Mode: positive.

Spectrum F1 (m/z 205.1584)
205.1582 100 C14H21O+ precursor
187.1476 66 C14H19+
95.0856 36 C7H11+
107.0855 35 C8H11+
Call: Likely formula C14H20O ([M+H]+, ion C14H21O+). Collision energy 28.
Structure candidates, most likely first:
  1-[2-(1-hydroxycyclohexyl)ethynyl]cyclohexan-1-ol, OC1(C#CC2(O)CCCCC2)CCCCC1 as [M+H-H2O]+, p=0.10
  6,6,8-trimethyltricyclo[6.3.0.01,5]undec-10-en-2-one, CC1(C)CC2(C)CC=CC23C(=O)CCC13 as [M+H]+, p=0.07
  other, p=0.83

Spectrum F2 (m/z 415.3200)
415.3202 100 C27H43O3+ precursor
397.3089 77 C27H41O2+
398.3106 19
105.0335 18 C7H5O+
107.0855 17 C8H11+
Call: Likely formula C27H42O3 ([M+H]+, ion C27H43O3+). Likely class: Steroids and steroid derivatives. Collision energy 28.
Structure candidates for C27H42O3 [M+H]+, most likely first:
  delta7-Dafachronic acid, CC(CCCC(C)C1CCC2C3=CCC4CC(=O)CCC4(C)C3CCC21C)C(=O)O, p=0.21
  other, p=0.79

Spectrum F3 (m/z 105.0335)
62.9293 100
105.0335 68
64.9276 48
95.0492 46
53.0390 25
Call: Ion formula C7H5O+; adduct and structure open. Possibly formed in the source. Much of the strong signal is not assigned to this ion. Collision energy 28.

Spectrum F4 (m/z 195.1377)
135.0436 100
81.0700 90 C6H9+
67.0546 69 C5H7+
93.0700 54 C7H9+
195.1374 49 C12H19O2+ precursor
Call: Likely formula C12H18O2 ([M+H]+, ion C12H19O2+). Collision energy 28.

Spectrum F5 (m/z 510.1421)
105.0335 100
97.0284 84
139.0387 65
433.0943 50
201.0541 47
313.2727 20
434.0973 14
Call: Candidate ion formulas, none certain: C23H28NO10S+ (83% of fragment height). If C23H28NO10S+: fragment formulas: 433.0943 C21H21O8S+, 201.0541 C12H9O3+, 139.0387 C7H7O3+, 105.0335 C7H5O+, 97.0284 C5H5O2+. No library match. Collision energy 28.

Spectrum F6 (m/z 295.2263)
277.2154 100 C18H29O2+
288.8787 49
295.2258 48 C18H31O3+ precursor
81.0701 42 C6H9+
95.0856 40 C7H11+
121.1010 36 C9H13+
232.8896 32
99.0804 30 C6H11O+
279.2308 29
135.1167 29 C10H15+
107.0854 26 C8H11+
67.0546 26 C5H7+
109.1013 25 C8H13+
71.0859 25 C5H11+
Call: Likely formula C18H30O3 ([M+H]+, ion C18H31O3+). Collision energy 28.

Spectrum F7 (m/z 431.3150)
271.2050 100 C19H27O+
431.3146 63 C27H43O4+ precursor
413.3065 36
253.1941 24 C19H25+
272.2083 15
273.2196 14
Call: Likely formula C27H42O4 ([M+H]+, ion C27H43O4+). Likely class: Steroids and steroid derivatives. Collision energy 28.

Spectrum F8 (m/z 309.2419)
277.2155 100 C18H29O2+
309.2420 51 C19H33O3+ precursor
67.0545 34 C5H7+
81.0700 33 C6H9+
Call: A weak lead: FA 18:3;O methyl ester, C19H32O3, [M+H]+. Collision energy 28.
